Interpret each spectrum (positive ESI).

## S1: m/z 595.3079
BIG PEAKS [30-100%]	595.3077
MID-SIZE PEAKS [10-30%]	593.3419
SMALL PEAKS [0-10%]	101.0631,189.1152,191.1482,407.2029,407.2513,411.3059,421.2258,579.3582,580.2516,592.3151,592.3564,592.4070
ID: Tentative composition C30H44N4NaO7+. Another ion of the same compound would help confirm this. RT = 312 s.
Peak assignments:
- 189.1152: C12H15NO+•
- 407.2513: C20H36N2NaO5+
- 595.3077: C30H44N4NaO7+ precursor

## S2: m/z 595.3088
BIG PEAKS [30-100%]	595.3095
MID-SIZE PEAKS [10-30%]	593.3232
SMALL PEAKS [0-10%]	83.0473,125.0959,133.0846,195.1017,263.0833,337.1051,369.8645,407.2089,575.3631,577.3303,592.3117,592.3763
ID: Tentative composition C30H44N4NaO7+. Another ion of the same compound would help confirm this. RT = 313 s

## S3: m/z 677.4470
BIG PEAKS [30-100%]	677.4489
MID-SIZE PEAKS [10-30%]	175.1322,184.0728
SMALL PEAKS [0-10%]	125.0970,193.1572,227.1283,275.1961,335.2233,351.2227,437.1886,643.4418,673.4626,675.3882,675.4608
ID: Unknown. RT = 314 s

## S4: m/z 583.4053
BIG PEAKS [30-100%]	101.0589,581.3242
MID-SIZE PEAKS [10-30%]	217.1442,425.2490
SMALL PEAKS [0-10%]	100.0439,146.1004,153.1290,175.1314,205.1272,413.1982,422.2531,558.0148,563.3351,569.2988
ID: Tentative composition C29H59O11+. A better scan would help confirm this. RT = 315 s.
Peak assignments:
- 101.0589: C5H9O2+

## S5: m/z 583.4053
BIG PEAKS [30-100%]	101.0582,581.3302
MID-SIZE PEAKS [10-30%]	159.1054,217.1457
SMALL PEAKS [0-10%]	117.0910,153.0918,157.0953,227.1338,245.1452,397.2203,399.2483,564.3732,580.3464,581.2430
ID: Tentative composition C29H59O11+. RT = 315 s

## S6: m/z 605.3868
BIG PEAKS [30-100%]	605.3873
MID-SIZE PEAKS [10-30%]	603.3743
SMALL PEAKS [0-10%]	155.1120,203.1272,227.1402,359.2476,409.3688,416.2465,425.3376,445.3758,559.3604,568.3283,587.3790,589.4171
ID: Tentative composition C29H58NaO11+. Another ion of the same compound would help confirm this. RT = 316 s

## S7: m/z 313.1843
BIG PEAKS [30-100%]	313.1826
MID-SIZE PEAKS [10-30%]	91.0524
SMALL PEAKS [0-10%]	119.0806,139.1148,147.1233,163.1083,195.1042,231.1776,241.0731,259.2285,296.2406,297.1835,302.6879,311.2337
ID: Low-mass fragments fit 147.1233 C5H15N4O+, 119.0806 C4H11N2O2+. RT = 316 s

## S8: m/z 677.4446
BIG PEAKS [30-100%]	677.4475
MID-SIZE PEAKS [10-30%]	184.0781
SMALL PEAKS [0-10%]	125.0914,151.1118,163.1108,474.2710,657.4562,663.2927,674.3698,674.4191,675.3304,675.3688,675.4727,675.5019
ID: Low-mass fragments fit 151.1118 C10H15O+. RT = 316 s

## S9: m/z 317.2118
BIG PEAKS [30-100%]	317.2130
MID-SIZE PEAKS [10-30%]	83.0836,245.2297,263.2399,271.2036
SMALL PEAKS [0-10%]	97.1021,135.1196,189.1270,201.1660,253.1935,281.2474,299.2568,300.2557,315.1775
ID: Unassigned. RT = 319 s

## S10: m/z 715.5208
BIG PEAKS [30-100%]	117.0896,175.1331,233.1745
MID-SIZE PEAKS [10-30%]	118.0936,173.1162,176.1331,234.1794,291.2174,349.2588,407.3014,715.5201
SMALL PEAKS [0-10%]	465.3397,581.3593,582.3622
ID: The ion is C36H75O13+. A better scan would help confirm this. RT = 322 s.
Peak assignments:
- 173.1162: C9H17O3+
- 175.1331: C9H19O3+
- 233.1745: C12H25O4+
- 291.2174: C15H31O5+
- 349.2588: C18H37O6+
- 407.3014: C21H43O7+
- 465.3397: C24H49O8+
- 715.5201: C36H75O13+ precursor

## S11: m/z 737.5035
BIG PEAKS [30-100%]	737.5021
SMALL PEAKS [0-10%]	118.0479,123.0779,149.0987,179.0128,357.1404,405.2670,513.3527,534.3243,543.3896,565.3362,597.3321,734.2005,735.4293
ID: The ion is C36H74NaO13+. Another ion of the same compound would help confirm this. RT = 322 s

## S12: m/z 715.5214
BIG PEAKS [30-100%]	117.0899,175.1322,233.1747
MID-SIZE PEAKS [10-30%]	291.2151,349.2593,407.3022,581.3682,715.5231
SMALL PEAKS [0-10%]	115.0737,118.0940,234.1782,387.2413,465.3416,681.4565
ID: Tentatively PPG (12), CC(O)COC(C)COC(C)COC(C)COC(C)COC(C)COC(C)COC(C)COC(C)COC(C)COC(C)COC(C)CO (C36H74O13, [M+H]+). A better scan would help confirm this. RT = 322 s.
Structure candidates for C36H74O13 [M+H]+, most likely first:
- PPG (12), CC(O)COC(C)COC(C)COC(C)COC(C)COC(C)COC(C)COC(C)COC(C)COC(C)COC(C)COC(C)CO: 0.61
- other: 0.39
Peak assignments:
- 117.0899: C6H13O2+
- 175.1322: C9H19O3+
- 233.1747: C12H25O4+
- 291.2151: C15H31O5+
- 349.2593: C18H37O6+
- 465.3416: C24H49O8+
- 715.5231: C36H75O13+ precursor

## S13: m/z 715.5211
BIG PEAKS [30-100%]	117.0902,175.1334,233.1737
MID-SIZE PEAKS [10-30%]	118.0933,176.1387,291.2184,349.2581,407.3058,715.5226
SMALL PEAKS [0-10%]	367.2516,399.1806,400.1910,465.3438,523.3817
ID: Likely PPG (12), CC(O)COC(C)COC(C)COC(C)COC(C)COC(C)COC(C)COC(C)COC(C)COC(C)COC(C)COC(C)CO (C36H74O13, [M+H]+). RT = 324 s.
Structure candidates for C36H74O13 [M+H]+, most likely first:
- PPG (12), CC(O)COC(C)COC(C)COC(C)COC(C)COC(C)COC(C)COC(C)COC(C)COC(C)COC(C)COC(C)CO: 0.70
- other: 0.30
Peak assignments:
- 117.0902: C6H13O2+
- 175.1334: C9H19O3+
- 233.1737: C12H25O4+
- 349.2581: C18H37O6+
- 523.3817: C27H55O9+
- 715.5226: C36H75O13+ precursor

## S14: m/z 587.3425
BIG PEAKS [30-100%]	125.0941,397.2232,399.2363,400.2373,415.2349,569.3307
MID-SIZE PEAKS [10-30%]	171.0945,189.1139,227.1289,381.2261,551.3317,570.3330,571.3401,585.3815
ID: Tentative composition C30H51O11+. A better scan would help confirm this. RT = 324 s

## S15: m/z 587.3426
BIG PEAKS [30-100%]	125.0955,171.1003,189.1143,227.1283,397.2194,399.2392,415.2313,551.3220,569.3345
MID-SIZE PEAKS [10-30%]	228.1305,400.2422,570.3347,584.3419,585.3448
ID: Tentative composition C30H51O11+. A better scan would help confirm this. RT = 325 s

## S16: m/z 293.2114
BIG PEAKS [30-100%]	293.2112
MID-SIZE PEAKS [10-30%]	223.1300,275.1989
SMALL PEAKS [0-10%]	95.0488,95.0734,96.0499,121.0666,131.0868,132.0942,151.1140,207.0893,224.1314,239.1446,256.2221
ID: The ion is C18H29O3+. RT = 326 s

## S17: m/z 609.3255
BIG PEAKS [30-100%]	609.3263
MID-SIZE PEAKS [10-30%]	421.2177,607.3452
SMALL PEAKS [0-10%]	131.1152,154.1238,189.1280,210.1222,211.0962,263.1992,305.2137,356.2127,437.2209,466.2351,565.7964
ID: Tentative composition C30H50NaO11+. Another ion of the same compound would help confirm this. RT = 326 s

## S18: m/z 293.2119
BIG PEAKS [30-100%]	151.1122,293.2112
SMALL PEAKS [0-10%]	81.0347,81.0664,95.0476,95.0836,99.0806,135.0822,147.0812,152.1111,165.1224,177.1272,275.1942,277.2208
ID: Tentative composition C18H29O3+. RT = 327 s.
Structure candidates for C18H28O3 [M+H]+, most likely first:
- Mueggelone, CCC=CCC1OC1C=CC1CCCCCCCC(=O)O1: 0.14
- other: 0.86
Peak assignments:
- 99.0806: C6H11O+
- 151.1122: C10H15O+
- 177.1272: C12H17O+
- 293.2112: C18H29O3+ precursor

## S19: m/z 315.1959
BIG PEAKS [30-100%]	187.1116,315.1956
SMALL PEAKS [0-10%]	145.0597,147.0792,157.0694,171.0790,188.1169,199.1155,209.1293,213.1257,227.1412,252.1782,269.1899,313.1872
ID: [M+H]+ of C20H26O3; a weak lead is CC(C)c1ccc2c(c1)C(=O)CC1C(C)(C(=O)O)CCCC21C or something close to it. A better scan would help confirm this. RT = 328 s.
Structure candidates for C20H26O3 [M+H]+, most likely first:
- CC(C)c1ccc2c(c1)C(=O)CC1C(C)(C(=O)O)CCCC21C: 0.39
- 12-Oxograndiflorenic acid, C=C1CC23CCC4C(C)(C(=O)O)CCCC4(C)C2=CC(=O)C1C3: 0.03
- other: 0.58
Peak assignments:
- 187.1116: C13H15O+
- 269.1899: C19H25O+
- 315.1956: C20H27O3+ precursor

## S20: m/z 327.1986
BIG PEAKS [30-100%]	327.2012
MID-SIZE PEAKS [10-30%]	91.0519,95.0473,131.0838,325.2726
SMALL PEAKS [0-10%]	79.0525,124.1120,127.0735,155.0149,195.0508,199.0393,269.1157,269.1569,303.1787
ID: Low-mass fragments fit 124.1120 C8H14N+. RT = 328 s

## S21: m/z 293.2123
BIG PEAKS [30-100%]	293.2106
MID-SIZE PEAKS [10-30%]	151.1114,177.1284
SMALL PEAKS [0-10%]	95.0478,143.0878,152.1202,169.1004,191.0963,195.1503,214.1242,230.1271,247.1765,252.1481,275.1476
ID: The ion is C18H29O3+. A better scan would help confirm this. RT = 329 s

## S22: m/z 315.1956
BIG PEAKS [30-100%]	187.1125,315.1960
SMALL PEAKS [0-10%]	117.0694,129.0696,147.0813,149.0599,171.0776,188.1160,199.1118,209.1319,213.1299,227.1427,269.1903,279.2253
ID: The ion is C20H27O3+. A better scan would help confirm this. RT = 329 s

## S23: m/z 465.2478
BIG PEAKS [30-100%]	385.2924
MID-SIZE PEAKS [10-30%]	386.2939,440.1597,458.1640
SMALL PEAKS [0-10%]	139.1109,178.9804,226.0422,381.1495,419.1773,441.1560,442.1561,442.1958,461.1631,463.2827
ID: Tentative composition C20H42NaO8S+. A better scan would help confirm this. RT = 330 s.
Structure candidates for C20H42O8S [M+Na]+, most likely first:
- CCCCCCCCCCCCOCCOCCOCCOCCOS(=O)(=O)O: 0.34
- other: 0.66
Peak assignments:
- 139.1109: C9H15O+
- 385.2924: C20H42NaO5+

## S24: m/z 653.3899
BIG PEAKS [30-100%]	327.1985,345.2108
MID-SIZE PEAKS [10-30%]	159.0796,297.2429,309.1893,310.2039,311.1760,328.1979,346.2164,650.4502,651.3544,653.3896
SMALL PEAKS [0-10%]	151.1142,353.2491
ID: The ion is C36H61O6S2+. A better scan would help confirm this. RT = 330 s

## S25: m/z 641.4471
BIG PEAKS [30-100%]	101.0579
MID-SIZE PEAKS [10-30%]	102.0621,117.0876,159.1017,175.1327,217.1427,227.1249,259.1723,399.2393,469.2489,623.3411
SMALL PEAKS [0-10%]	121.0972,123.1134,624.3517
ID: Tentative composition C32H65O12+. Much of the strong signal is not assigned to this ion. RT = 333 s

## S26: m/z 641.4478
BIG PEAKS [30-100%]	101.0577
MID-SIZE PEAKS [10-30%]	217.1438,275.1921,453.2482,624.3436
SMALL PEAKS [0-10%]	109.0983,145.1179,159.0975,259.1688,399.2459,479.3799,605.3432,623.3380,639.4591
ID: Tentative composition C32H65O12+. A better scan would help confirm this. Much of the strong signal is not assigned to this ion. RT = 334 s

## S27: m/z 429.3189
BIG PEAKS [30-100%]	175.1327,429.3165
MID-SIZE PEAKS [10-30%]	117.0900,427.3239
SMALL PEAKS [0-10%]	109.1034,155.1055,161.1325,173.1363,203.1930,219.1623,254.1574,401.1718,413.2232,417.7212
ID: Low-mass fragments fit 161.1325 C12H17+. RT = 335 s

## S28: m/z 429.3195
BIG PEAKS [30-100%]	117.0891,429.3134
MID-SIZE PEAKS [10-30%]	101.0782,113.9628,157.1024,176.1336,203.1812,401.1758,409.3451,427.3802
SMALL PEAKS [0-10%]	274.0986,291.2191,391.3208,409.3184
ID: Unassigned. RT = 336 s

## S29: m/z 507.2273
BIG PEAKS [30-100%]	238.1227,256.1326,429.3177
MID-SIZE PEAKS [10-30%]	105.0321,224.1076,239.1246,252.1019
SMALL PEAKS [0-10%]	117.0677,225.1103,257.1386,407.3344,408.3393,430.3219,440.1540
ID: Likely Asperphenamate, O=C(NC(COC(=O)C(Cc1ccccc1)NC(=O)c1ccccc1)Cc1ccccc1)c1ccccc1 (C32H30N2O4, [M+H]+). Class: Carboxylic acids and derivatives. RT = 337 s.
Structure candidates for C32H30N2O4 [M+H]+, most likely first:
- Asperphenamate, O=C(NC(COC(=O)C(Cc1ccccc1)NC(=O)c1ccccc1)Cc1ccccc1)c1ccccc1: 0.82
- Aurantiamide benzoate, O=C(NC(Cc1ccccc1)C(=O)NC(COC(=O)c1ccccc1)Cc1ccccc1)c1ccccc1: 0.05
- other: 0.13
Peak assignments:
- 224.1076: C15H14NO+ from *C(Cc1ccccc1)NC(=O)c1ccccc1
- 238.1227: C16H16NO+ from *CC(Cc1ccccc1)NC(=O)c1ccccc1
- 252.1019: C16H14NO2+
- 256.1326: C16H18NO2+
